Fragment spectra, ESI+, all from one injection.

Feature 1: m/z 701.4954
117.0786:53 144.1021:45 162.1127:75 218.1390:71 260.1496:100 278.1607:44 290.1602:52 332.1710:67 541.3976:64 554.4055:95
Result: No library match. Ranked ion formulas (unconfirmed): C37H69N2O10+, score 0.13. Fragments with one fitting formula: 162.1127 C7H16NO3+, 144.1021 C7H14NO2+. RT 490 s.

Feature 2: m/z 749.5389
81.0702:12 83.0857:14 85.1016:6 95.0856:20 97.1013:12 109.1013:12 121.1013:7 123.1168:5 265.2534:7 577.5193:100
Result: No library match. Formula: undetermined. Fragments with one fitting formula: 121.1013 C9H13+, 109.1013 C8H13+, 97.1013 C7H13+, 95.0856 C7H11+, 85.1016 C6H13+, 83.0857 C6H11+, 81.0702 C6H9+. RT 491 s.

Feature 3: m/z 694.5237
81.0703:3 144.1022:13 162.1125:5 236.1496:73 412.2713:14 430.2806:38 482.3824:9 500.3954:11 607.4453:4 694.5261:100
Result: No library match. Ranked ion formulas (unconfirmed): C38H73NNaO8+, score 0.47. Fragments with one fitting formula: 162.1125 C7H16NO3+, 144.1022 C7H14NO2+. RT 492 s.

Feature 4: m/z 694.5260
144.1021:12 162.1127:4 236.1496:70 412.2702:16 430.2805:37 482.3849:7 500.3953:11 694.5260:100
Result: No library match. Ranked ion formulas (unconfirmed): C40H72NO8+, score 0.90. If right, neutral C40H71NO8, [M+H]+. Under C40H72NO8+: peaks explained: 500.3953 C28H54NO6+, 482.3849 C28H52NO5+, 430.2805 C22H40NO7+, 412.2702 C22H38NO6+, 236.1496 C10H22NO5+, 162.1127 C7H16NO3+, 144.1021 C7H14NO2+. RT 494 s.

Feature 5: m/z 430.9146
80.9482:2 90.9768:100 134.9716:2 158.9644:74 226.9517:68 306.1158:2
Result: Probably not a sample metabolite as such: salt cluster ion, C6H6O12Na7+. RT 495 s.

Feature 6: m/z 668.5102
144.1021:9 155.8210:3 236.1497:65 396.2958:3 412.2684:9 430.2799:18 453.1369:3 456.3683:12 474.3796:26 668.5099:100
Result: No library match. Ranked ion formulas (unconfirmed): C38H70NO8+, score 0.85. If right, neutral C38H69NO8, [M+H]+. Under C38H70NO8+: peaks explained: 474.3796 C26H52NO6+, 456.3683 C26H50NO5+, 430.2799 C22H40NO7+, 412.2684 C22H38NO6+, 396.2958 C19H42NO7+, 236.1497 C10H22NO5+, 144.1021 C7H14NO2+. RT 495 s.

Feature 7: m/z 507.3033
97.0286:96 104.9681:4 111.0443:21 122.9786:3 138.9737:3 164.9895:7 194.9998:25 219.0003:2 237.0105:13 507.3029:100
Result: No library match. Ranked ion formulas (unconfirmed): C22H43N4O9+, score 0.09. Fragments with one fitting formula: 111.0443 C6H7O2+, 97.0286 C5H5O2+. RT 495 s.

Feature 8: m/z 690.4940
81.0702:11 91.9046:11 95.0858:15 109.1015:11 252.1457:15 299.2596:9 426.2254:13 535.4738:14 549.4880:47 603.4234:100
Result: Tentative composition C40H68NO8+. RT 496 s.

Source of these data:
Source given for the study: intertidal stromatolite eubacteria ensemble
Mass spectrometer: Q Exactive
Preparation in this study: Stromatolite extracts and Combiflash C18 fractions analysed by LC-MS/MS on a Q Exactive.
Sample metadata: setting: intertidal pool
Data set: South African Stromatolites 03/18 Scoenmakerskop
